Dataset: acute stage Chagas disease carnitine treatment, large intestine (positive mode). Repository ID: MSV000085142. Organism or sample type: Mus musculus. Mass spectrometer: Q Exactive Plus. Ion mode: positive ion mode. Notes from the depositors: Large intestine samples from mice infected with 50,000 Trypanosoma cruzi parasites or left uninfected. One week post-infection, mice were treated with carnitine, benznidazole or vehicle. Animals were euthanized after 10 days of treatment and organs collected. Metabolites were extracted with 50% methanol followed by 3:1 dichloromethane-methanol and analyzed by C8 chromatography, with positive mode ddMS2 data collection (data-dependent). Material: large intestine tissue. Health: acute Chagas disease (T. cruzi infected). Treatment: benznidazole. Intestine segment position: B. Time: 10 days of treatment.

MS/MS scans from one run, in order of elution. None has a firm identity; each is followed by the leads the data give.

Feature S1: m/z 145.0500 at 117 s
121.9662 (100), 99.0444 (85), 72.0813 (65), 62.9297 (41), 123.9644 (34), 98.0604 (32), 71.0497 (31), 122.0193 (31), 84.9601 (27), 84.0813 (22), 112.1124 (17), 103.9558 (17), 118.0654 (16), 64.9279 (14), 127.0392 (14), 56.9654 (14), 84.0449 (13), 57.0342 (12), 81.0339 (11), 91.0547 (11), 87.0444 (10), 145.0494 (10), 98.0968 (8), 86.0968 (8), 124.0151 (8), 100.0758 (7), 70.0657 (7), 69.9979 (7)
Losses from the precursor: H2O to 127.0392, CH2O2 to 99.0444, CH2O2 + H2O to 81.0339, C2H2O3 to 71.0497. Low-mass fragments fit 127.0392 C6H7O3+, 99.0444 C5H7O2+, 91.0547 C7H7+, 87.0444 C4H7O2+, 84.0449 C4H6NO+, 81.0339 C5H5O+, 71.0497 C4H7O+, 57.0342 C3H5O+.

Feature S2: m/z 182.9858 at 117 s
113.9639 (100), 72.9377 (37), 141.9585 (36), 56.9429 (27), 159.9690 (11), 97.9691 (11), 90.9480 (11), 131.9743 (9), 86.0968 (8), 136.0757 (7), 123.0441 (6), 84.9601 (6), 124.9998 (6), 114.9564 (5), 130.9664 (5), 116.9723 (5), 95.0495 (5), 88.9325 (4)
Likely inorganic or metal-containing ion.

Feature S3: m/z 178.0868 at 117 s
160.0756 (100) C10H10NO+ (loss of H2O), 178.0862 (17) precursor, 128.9509 (17), 56.9655 (12), 132.0808 (11) C9H10N+ (loss of CH2O2), 146.0601 (10) C9H8NO+ (loss of CH4O), 161.0792 (10), 91.0547 (10) C7H7+ (loss of C3H5NO2), 55.9351 (10), 149.0123 (9), 131.0016 (9), 119.0494 (9) C8H7O+ (loss of C2H5NO), 154.9415 (9), 135.9454 (8), 105.0337 (8) C7H5O+ (loss of C3H7NO), 115.0543 (7) C9H7+ (loss of CH5NO2), 172.9523 (7), 136.9312 (6), 105.0702 (4) C8H9+ (loss of C2H3NO2), 117.0576 (4)
Likely 5-Hydroxytryptophol, OCCc1c[nH]c2ccc(O)cc12 (C10H11NO2, [M+H]+).
Candidates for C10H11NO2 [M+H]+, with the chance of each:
  5-Hydroxytryptophol, OCCc1c[nH]c2ccc(O)cc12: 0.80
  not listed: 0.20

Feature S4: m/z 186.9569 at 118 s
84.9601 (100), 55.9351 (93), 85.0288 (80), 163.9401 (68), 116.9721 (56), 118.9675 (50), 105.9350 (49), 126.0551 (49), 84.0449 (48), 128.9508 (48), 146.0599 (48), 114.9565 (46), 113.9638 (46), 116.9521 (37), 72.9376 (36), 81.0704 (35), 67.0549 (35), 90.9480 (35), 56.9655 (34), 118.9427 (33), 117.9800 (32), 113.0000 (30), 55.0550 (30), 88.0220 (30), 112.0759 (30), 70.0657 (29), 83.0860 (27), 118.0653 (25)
Likely inorganic or metal-containing ion.

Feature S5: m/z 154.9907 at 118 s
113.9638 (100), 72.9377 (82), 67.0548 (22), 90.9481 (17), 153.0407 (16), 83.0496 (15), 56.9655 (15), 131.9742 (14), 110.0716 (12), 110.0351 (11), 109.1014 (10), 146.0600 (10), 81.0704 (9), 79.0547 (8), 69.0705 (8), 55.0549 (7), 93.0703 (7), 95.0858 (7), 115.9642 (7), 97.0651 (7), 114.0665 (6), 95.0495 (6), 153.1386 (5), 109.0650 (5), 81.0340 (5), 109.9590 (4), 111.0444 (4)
Probably not a sample metabolite as such: iron adduct ion, FeC4H7N2O+.

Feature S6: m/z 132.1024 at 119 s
86.0968 (100) C5H12N+ (loss of CH2O2), 90.0553 (42) C3H8NO2+ (loss of C3H6), 84.0449 (9) C4H6NO+ (loss of C2H8O), 87.1002 (7), 69.0705 (5) C5H9+ (loss of CH5NO2), 102.0917 (5) C5H12NO+ (loss of CH2O), 89.9403 (5), 84.0812 (5) C5H10N+ (loss of CH4O2)
Tentatively Leucine, CC(C)CC(N)C(=O)O or a related isomer (C6H13NO2, [M+H]+).
Candidates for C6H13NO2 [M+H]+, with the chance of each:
  Leucine, CC(C)CC(N)C(=O)O: 0.65
  Isoleucine, CCC(C)C(N)C(=O)O: 0.05
  not listed: 0.30

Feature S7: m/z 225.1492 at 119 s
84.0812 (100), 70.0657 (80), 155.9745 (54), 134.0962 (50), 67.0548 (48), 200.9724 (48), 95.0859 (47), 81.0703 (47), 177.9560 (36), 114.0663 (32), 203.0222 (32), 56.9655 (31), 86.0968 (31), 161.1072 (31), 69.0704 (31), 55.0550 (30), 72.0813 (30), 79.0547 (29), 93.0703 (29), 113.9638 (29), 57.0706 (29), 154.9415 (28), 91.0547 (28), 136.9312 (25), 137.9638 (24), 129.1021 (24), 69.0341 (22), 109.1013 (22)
Low-mass fragments fit 109.1013 C8H13+, 95.0859 C7H11+, 93.0703 C7H9+, 91.0547 C7H7+, 86.0968 C5H12N+, 81.0703 C6H9+, 79.0547 C6H7+, 72.0813 C4H10N+, 69.0704 C5H9+, 69.0341 C4H5O+, 67.0548 C5H7+, 57.0706 C4H9+, 55.0550 C4H7+. Often a marker: 91.0547 (benzyl or tropylium), 86.0968 (leucine or isoleucine immonium); isomers are possible.

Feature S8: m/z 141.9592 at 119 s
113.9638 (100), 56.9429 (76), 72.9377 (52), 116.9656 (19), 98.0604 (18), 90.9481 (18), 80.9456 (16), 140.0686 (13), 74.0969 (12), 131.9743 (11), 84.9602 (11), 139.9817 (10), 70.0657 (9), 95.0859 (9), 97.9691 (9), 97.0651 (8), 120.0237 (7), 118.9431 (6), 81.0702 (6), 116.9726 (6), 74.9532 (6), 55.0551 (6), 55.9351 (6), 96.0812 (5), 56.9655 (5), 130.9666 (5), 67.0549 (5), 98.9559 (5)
Probably not a sample metabolite as such: iron adduct ion, FeC3H4NO2+.

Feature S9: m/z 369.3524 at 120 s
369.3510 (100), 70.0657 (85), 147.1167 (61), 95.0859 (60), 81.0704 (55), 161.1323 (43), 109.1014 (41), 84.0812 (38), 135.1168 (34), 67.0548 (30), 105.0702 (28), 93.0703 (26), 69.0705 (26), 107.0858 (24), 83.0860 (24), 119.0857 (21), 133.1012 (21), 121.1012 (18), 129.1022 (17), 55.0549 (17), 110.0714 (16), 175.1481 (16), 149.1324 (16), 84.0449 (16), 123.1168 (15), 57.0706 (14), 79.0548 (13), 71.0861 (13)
Low-mass fragments fit 161.1323 C12H17+, 149.1324 C11H17+, 147.1167 C11H15+, 135.1168 C10H15+, 133.1012 C10H13+, 123.1168 C9H15+, 121.1012 C9H13+, 119.0857 C9H11+, 110.0714 C5H8N3+, 109.1014 C8H13+, 107.0858 C8H11+, 105.0702 C8H9+, 95.0859 C7H11+, 93.0703 C7H9+, 84.0812 C5H10N+, 84.0449 C4H6NO+, 83.0860 C6H11+, 81.0704 C6H9+, 79.0548 C6H7+, 71.0861 C5H11+, 70.0657 C4H8N+, 69.0705 C5H9+, 67.0548 C5H7+, 57.0706 C4H9+, 55.0549 C4H7+. Often a marker: 110.0714 (histidine immonium), 84.0812 (lysine or pipecolate immonium), 84.0449 (glutamate or glutamine fragment); isomers are possible.

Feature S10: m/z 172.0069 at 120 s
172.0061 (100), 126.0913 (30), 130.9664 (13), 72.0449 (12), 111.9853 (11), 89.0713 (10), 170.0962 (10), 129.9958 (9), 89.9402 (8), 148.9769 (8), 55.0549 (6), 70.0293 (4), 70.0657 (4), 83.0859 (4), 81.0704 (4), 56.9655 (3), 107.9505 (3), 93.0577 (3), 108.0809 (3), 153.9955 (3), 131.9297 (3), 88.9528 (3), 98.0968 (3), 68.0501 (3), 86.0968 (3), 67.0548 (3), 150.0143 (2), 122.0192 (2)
Ion formula probably C6H6NO3S+. The call may need more than this one scan.

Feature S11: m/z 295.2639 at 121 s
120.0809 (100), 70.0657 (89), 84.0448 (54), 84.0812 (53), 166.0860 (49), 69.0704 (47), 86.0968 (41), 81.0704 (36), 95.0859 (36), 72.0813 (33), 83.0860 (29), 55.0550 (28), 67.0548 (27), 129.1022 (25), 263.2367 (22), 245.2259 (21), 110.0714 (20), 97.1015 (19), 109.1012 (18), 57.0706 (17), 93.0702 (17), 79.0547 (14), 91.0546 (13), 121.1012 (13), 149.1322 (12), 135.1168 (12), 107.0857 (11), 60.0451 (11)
Low-mass fragments fit 149.1322 C11H17+, 135.1168 C10H15+, 121.1012 C9H13+, 109.1012 C8H13+, 107.0857 C8H11+, 97.1015 C7H13+, 95.0859 C7H11+, 93.0702 C7H9+, 91.0546 C7H7+, 86.0968 C5H12N+, 84.0812 C5H10N+, 84.0448 C4H6NO+, 83.0860 C6H11+, 81.0704 C6H9+, 79.0547 C6H7+, 72.0813 C4H10N+, 70.0657 C4H8N+, 69.0704 C5H9+, 67.0548 C5H7+, 60.0451 C2H6NO+, 57.0706 C4H9+, 55.0550 C4H7+. Often a marker: 86.0968 (leucine or isoleucine immonium), 84.0812 (lysine or pipecolate immonium), 84.0448 (glutamate or glutamine fragment); isomers are possible.

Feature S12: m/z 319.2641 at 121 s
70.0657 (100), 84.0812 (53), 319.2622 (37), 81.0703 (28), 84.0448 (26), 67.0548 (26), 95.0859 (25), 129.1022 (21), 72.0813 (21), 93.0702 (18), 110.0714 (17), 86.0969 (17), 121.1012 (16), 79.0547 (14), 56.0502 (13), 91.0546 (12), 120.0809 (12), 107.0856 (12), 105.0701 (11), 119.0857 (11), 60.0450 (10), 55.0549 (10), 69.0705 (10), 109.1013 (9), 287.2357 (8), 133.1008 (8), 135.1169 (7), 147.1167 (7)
Low-mass fragments fit 147.1167 C11H15+, 135.1169 C10H15+, 133.1008 C10H13+, 121.1012 C9H13+, 119.0857 C9H11+, 110.0714 C5H8N3+, 109.1013 C8H13+, 107.0856 C8H11+, 105.0701 C8H9+, 95.0859 C7H11+, 93.0702 C7H9+, 91.0546 C7H7+, 86.0969 C5H12N+, 84.0812 C5H10N+, 84.0448 C4H6NO+, 81.0703 C6H9+, 79.0547 C6H7+, 72.0813 C4H10N+, 70.0657 C4H8N+, 69.0705 C5H9+, 67.0548 C5H7+, 60.0450 C2H6NO+, 56.0502 C3H6N+, 55.0549 C4H7+. Often a marker: 110.0714 (histidine immonium), 86.0969 (leucine or isoleucine immonium), 84.0812 (lysine or pipecolate immonium); isomers are possible.

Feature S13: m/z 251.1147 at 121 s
137.0458 (100) C5H5N4O+, 251.1134 (50) precursor, 70.0657 (26) C4H8N+, 84.0812 (19) C5H10N+, 72.0813 (12) C4H10N+, 69.0705 (11) C5H9+, 86.0969 (10) C5H12N+, 97.0651 (8) C6H9O+, 129.1022 (8), 136.0618 (8), 110.0716 (7) C5H8N3+, 81.0705 (6) C6H9+, 120.0808 (5) C8H10N+, 84.0449 (5) C4H6NO+, 138.0496 (5), 95.0859 (5) C7H11+, 55.0549 (5) C4H7+, 67.0549 (4) C5H7+
Ion formula probably C11H15N4O3+. This scan alone may not settle the call.

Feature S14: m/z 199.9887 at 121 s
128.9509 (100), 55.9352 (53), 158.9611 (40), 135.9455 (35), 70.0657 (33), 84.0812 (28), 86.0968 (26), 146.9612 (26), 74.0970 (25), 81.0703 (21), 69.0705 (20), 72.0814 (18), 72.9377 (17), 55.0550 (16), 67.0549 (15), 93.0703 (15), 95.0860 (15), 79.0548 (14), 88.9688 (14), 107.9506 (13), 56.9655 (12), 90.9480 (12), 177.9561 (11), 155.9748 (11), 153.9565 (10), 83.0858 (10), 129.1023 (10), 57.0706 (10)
Likely inorganic or metal-containing ion.

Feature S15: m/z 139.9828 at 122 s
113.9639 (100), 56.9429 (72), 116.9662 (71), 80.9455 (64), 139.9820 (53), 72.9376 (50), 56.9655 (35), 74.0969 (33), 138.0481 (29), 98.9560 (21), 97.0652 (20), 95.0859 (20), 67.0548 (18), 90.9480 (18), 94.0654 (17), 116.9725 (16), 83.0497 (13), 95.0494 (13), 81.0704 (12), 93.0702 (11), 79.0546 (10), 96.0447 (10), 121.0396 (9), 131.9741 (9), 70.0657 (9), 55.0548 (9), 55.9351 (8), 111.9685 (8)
Likely inorganic or metal-containing ion.

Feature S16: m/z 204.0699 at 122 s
85.0288 (100) C4H5O2+, 61.0113 (24) C2H5S+, 204.0689 (22) precursor, 60.0451 (20) C2H6NO+, 112.1122 (18) C7H14N+ (loss of CO3S), 110.0603 (17) C6H8NO+ (loss of C2H6O2S), 133.0318 (17) C5H9O2S+ (loss of C3H5NO), 84.0813 (17) C5H10N+, 60.0815 (16) C3H10N+, 129.1387 (13), 188.0703 (12), 86.0968 (11) C5H12N+, 100.0760 (10) C5H10NO+, 146.0602 (10), 72.0813 (10) C4H10N+, 130.0500 (10) C5H8NO3+ (loss of C3H6S), 56.0502 (10) C3H6N+, 70.0657 (9) C4H8N+, 112.0758 (9) C6H10NO+ (loss of C2H4O2S), 158.0634 (9) C7H12NOS+ (loss of CH2O2), 82.0656 (8) C5H8N+, 145.0495 (8), 84.0449 (7) C4H6NO+, 102.0553 (7) C4H8NO2+, 88.0397 (7) C3H6NO2+, 58.9957 (6) C2H3S+, 91.0547 (6) C7H7+, 126.0551 (5) C6H8NO2+ (loss of C2H6OS)
Ion formula probably C8H14NO3S+. The call may need more than this one scan.

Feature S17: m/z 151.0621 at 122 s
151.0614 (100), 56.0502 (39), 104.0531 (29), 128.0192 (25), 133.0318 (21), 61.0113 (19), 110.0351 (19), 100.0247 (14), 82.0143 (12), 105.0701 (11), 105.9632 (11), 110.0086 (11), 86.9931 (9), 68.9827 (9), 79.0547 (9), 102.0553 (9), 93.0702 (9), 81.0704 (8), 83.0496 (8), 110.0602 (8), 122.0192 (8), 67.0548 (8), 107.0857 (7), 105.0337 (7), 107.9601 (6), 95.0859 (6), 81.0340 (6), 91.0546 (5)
The ion is C6H7N4O+.

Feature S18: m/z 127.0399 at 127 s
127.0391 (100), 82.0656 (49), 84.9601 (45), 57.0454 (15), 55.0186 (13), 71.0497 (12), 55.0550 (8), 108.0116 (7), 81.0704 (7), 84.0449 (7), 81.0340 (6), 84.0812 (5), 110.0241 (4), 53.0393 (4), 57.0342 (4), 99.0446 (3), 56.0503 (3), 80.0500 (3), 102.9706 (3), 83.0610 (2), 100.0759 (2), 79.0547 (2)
Losses from the precursor: CH2O2 to 81.0340. Low-mass fragments fit 99.0446 C5H7O2+, 81.0340 C5H5O+, 71.0497 C4H7O+, 57.0454 C2H5N2+, 57.0342 C3H5O+, 55.0550 C4H7+, 55.0186 C3H3O+, 53.0393 C4H5+.

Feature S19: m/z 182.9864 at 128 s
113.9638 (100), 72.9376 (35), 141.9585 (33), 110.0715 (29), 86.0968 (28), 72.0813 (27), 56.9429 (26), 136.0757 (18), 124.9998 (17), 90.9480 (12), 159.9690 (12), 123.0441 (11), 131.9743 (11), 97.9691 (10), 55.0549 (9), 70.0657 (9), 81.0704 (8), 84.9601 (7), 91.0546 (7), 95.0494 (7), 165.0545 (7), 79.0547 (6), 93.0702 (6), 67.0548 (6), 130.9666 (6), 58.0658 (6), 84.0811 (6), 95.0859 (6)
Likely inorganic or metal-containing ion.
